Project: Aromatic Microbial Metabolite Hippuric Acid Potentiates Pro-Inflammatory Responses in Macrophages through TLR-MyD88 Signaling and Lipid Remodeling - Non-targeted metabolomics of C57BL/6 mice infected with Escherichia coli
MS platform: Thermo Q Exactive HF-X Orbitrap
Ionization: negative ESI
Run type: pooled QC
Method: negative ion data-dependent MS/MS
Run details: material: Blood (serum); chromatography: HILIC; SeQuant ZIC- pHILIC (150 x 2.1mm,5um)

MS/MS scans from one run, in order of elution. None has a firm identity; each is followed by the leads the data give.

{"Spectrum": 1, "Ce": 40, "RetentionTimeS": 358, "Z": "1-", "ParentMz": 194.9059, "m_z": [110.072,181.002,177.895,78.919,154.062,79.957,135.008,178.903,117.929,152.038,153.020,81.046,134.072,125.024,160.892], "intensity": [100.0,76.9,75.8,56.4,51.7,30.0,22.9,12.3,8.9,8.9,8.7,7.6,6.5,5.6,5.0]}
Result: No confident match or formula.

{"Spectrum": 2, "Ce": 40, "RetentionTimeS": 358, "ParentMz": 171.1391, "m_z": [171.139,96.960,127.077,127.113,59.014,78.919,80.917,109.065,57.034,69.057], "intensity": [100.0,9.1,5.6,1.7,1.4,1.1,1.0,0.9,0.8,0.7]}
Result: C10H19O2-; most likely C10H20O2 as [M-H]-. No structure assigned.

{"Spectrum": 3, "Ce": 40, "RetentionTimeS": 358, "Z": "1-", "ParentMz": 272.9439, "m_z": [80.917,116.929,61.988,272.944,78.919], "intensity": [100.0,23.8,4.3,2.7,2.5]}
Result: Likely inorganic or metal-containing ion. Confidence 0.80.

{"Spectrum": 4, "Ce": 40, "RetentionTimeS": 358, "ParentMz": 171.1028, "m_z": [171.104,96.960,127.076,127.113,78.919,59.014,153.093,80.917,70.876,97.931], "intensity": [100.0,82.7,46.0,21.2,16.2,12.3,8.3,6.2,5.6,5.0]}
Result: Ion formula probably C9H15O3-. The spectrum may be mixed.

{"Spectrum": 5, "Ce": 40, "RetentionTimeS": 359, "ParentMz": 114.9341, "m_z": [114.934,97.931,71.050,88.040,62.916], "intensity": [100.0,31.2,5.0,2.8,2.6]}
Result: Likely inorganic or metal-containing ion. Confidence 0.65. The spectrum may be mixed.

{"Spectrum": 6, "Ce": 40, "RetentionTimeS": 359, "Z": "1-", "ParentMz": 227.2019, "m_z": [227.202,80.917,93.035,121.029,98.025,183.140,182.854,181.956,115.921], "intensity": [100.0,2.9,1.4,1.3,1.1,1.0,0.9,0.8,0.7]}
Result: C14H27O2-; most likely C14H28O2 as [M-H]-. No structure assigned.

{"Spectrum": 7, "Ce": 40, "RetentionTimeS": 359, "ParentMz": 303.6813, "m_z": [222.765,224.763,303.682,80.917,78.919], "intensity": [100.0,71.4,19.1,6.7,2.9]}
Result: Likely inorganic or metal-containing ion. Confidence 0.80.

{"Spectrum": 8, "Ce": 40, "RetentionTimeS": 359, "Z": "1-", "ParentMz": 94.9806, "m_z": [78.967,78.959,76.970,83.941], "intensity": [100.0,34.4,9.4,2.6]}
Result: Likely inorganic or metal-containing ion. Confidence 0.80.
